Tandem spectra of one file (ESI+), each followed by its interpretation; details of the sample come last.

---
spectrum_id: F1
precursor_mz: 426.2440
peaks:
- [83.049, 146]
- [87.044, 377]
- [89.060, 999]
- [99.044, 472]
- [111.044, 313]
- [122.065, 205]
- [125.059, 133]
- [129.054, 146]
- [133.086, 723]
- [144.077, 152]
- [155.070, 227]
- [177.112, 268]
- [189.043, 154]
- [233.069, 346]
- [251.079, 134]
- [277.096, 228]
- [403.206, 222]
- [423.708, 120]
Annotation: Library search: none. No formula scored well. Small ions: 89.060 C4H9O2+, 87.044 C4H7O2+. Possible markers: 89.060 (polyethylene glycol unit). Retention time: 163 s.

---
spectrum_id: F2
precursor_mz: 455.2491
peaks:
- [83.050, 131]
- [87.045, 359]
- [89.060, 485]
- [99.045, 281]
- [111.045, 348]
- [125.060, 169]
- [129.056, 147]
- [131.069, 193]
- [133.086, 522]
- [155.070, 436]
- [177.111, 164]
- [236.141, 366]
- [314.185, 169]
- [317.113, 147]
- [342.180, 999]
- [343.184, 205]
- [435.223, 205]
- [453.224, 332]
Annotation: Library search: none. No formula scored well. Small ions: 129.056 C6H9O3+, 111.045 C6H7O2+, 99.045 C5H7O2+, 89.060 C4H9O2+, 87.045 C4H7O2+, 83.050 C5H7O+. Possible markers: 89.060 (polyethylene glycol unit). Retention time: 147 s.

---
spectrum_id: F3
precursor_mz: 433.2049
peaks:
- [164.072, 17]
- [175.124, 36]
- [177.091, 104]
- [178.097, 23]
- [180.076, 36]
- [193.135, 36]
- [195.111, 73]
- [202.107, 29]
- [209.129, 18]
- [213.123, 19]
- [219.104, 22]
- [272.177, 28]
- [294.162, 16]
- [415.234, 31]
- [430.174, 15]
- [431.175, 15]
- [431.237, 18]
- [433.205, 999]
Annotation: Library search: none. No formula scored well. Retention time: 147 s.
